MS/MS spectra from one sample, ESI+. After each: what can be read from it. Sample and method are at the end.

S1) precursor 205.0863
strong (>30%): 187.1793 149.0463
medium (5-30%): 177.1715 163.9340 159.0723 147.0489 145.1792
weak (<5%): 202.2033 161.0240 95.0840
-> Reads as siloxane background ion. A better scan would help confirm this. Elutes at 810 s.

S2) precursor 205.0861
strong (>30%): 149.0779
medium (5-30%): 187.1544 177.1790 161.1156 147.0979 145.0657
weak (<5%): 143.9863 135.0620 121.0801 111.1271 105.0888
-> Composition C12H13O3+; not identified further. A better scan would help confirm this. Some main peaks are unassigned, so the spectrum may be mixed. Elutes at 771 s.

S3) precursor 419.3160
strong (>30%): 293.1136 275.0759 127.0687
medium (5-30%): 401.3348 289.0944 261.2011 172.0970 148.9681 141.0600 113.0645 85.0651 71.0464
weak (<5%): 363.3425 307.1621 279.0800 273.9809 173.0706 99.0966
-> Tentative composition C26H43O4+. Some main peaks are unassigned, so the spectrum may be mixed. Elutes at 792 s.

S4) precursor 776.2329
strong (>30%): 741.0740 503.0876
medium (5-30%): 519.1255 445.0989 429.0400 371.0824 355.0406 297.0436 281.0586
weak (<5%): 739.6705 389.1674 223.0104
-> Reads as siloxane background ion. A better scan would help confirm this. Elutes at 822 s.

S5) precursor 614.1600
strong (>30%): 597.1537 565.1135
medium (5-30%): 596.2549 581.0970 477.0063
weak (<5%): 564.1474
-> Reads as siloxane background ion. A better scan would help confirm this. Elutes at 843 s.

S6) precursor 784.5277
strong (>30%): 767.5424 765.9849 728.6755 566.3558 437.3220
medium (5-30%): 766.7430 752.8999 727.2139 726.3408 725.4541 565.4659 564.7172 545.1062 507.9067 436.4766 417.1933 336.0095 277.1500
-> Tentative composition C48H70N3O6+. This ion alone may not settle the call. Some main peaks are unassigned, so the spectrum may be mixed. Elutes at 859 s.

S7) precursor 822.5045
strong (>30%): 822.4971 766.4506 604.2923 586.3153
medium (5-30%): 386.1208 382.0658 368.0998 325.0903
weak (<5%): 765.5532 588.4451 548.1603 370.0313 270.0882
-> C48H69N3NaO7+; most likely C48H69N3O7 as [M+Na]+. No structure assigned. A better scan would help confirm this. Elutes at 819 s.
Chance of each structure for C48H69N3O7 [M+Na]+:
- CC(C)(C)c1cc(Cn2c(=O)n(Cc3cc(C(C)(C)C)c(O)c(C(C)(C)C)c3)c(=O)n(Cc3cc(C(C)(C)C)c(O)c(C(C)(C)CO)c3)c2=O)cc(C(C)(C)C)c1O (in silico): 5%
- CC(C)(C)c1cc(Cn2c(=O)n(Cc3cc(C(C)(C)C)c(O)c(C(C)(C)C)c3)c(=O)n(C(O)c3cc(C(C)(C)C)c(O)c(C(C)(C)C)c3)c2=O)cc(C(C)(C)C)c1O (in silico): 3%
- CC(C)(C)c1cc(Cn2c(=O)n(Cc3cc(C(C)(C)C)c(O)c(C(C)(C)C)c3)c(=O)n(Cc3cc(C(C)(C)C)c(O)c(C(C)(C)C)c3O)c2=O)cc(C(C)(C)C)c1O (in silico): 3%
- none of these: 89%
Assigned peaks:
- 822.4971 precursor
- 368.0998 C20H15N3NaO3+

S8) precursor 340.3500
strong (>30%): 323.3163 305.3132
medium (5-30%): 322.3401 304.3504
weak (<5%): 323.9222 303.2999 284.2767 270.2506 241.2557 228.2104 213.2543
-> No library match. Formula: undetermined. Precursor loses H2O to 322.3401, H2O + NH3 to 305.3132. Elutes at 837 s.

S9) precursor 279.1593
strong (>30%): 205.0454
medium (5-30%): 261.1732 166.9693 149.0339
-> Tentative composition C16H23O4+. A better scan would help confirm this. Some main peaks are unassigned, so the spectrum may be mixed. Elutes at 830 s.

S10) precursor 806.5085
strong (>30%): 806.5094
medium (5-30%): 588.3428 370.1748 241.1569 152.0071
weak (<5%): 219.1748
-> Tentatively CC(C)Cc1cc(Cn2c(=O)n(Cc3cc(CC(C)C)c(O)c(C(C)(C)C)c3)c(=O)n(Cc3cc(CC(C)C)c(O)c(C(C)(C)C)c3)c2=O)cc(C(C)(C)C)c1O or a related isomer (C48H69N3O6, [M+Na]+). Likely class: Benzene and substituted derivatives. Elutes at 854 s.
Chance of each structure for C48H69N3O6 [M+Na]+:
- Irganox 3114, CC(C)(C)c1cc(Cn2c(=O)n(Cc3cc(C(C)(C)C)c(O)c(C(C)(C)C)c3)c(=O)n(Cc3cc(C(C)(C)C)c(O)c(C(C)(C)C)c3)c2=O)cc(C(C)(C)C)c1O: 30%
- CC(C)Cc1cc(Cn2c(=O)n(Cc3cc(CC(C)C)c(O)c(C(C)(C)C)c3)c(=O)n(Cc3cc(CC(C)C)c(O)c(C(C)(C)C)c3)c2=O)cc(C(C)(C)C)c1O: 3%
- none of these: 67%
Assigned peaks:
- 806.5094 precursor
- 219.1748 C15H23O+
- 152.0071 C3H3N3NaO3+

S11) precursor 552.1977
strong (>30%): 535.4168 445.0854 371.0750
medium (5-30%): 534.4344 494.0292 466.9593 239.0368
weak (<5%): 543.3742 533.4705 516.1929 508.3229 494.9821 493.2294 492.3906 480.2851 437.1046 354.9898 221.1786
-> Reads as siloxane background ion. A better scan would help confirm this. Elutes at 846 s.

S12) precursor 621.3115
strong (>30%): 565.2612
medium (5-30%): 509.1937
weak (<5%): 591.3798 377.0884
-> Tentative composition C33H51O7P2+. A better scan would help confirm this. Elutes at 775 s.

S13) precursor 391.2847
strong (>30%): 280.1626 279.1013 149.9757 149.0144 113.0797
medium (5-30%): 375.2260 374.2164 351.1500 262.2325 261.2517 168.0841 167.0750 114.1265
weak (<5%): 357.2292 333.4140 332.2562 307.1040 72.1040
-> Tentative composition C24H39O4+. A better scan would help confirm this. Some main peaks are unassigned, so the spectrum may be mixed. Elutes at 821 s.

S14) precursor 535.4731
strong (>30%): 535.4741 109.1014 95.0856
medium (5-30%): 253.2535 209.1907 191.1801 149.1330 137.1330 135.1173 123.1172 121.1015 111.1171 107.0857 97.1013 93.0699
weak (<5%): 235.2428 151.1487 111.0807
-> Tentative composition C34H63O4+. Elutes at 813 s.
Assigned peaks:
- 535.4741 precursor
- 253.2535 C17H33O+
- 235.2428 C17H31+
- 209.1907 C14H25O+
- 191.1801 C14H23+
- 151.1487 C11H19+
- 149.1330 C11H17+
- 137.1330 C10H17+
- 135.1173 C10H15+
- 123.1172 C9H15+
- 121.1015 C9H13+
- 111.1171 C8H15+
- 111.0807 C7H11O+
- 109.1014 C8H13+
- 107.0857 C8H11+
- 97.1013 C7H13+
- 95.0856 C7H11+
- 93.0699 C7H9+

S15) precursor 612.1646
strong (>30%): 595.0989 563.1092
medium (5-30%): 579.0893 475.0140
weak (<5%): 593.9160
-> Reads as siloxane background ion. A better scan would help confirm this. Elutes at 842 s.

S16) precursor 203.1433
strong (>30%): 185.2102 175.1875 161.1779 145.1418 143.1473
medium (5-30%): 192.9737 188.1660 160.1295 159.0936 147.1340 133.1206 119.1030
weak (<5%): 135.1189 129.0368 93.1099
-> Tentative composition C14H19O+. A better scan would help confirm this. Some main peaks are unassigned, so the spectrum may be mixed. Elutes at 857 s.

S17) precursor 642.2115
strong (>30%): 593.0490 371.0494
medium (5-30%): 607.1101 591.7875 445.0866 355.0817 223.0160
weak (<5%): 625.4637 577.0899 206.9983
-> Reads as siloxane background ion. A better scan would help confirm this. Elutes at 790 s.

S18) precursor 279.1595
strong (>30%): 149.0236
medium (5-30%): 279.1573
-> C16H23O4+; most likely C16H22O4 as [M+H]+. No structure assigned. Likely class: Benzene and substituted derivatives. Elutes at 775 s.
Chance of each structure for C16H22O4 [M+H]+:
- Dibutyl phthalate, CCCCOC(=O)c1ccccc1C(=O)OCCCC: 34%
- Diisobutyl phthalate, CC(C)COC(=O)c1ccccc1C(=O)OCC(C)C: 5%
- Octyl hydrogen phthalate, CCCCCCCCOC(=O)c1ccccc1C(=O)O: 5%
- none of these: 56%
Assigned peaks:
- 279.1573 precursor
- 149.0236 C8H5O3+

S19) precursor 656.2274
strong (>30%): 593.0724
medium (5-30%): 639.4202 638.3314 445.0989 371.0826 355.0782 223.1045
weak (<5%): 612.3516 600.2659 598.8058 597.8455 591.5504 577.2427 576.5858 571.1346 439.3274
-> Reads as siloxane background ion. A better scan would help confirm this. Elutes at 850 s.

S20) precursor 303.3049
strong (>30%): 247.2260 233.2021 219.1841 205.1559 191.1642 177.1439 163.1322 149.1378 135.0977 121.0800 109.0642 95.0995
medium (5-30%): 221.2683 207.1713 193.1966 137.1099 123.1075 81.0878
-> Composition C22H39+; not identified further. A better scan would help confirm this. Some main peaks are unassigned, so the spectrum may be mixed. Elutes at 829 s.

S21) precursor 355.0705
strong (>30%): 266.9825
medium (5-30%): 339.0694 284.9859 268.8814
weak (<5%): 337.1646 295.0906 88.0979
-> Reads as siloxane background ion. A better scan would help confirm this. Elutes at 784 s.

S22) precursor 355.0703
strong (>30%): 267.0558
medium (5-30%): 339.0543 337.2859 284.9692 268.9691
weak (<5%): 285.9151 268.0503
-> Reads as siloxane background ion. A better scan would help confirm this. Elutes at 828 s.

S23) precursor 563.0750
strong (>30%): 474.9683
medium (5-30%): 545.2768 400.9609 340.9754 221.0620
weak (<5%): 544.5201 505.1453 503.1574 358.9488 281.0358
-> Reads as inorganic or metal-containing ion. Elutes at 844 s.

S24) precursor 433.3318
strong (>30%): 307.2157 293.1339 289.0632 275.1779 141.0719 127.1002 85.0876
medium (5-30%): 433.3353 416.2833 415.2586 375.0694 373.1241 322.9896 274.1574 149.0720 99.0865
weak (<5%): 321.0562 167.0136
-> Tentative composition C27H45O4+. A better scan would help confirm this. Some main peaks are unassigned, so the spectrum may be mixed. Elutes at 839 s.

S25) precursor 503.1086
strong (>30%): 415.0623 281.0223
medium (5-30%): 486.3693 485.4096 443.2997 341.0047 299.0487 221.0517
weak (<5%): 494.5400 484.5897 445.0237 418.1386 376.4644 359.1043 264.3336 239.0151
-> Reads as siloxane background ion. A better scan would help confirm this. Elutes at 833 s.

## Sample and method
Source: Homo sapiens
Instrument: LTQ Velos ETD
This injection: method: LC-MS/MS lipidomics, positive mode; material: cerebrospinal fluid; clinical group: reference population, no known metabolic disease
Project: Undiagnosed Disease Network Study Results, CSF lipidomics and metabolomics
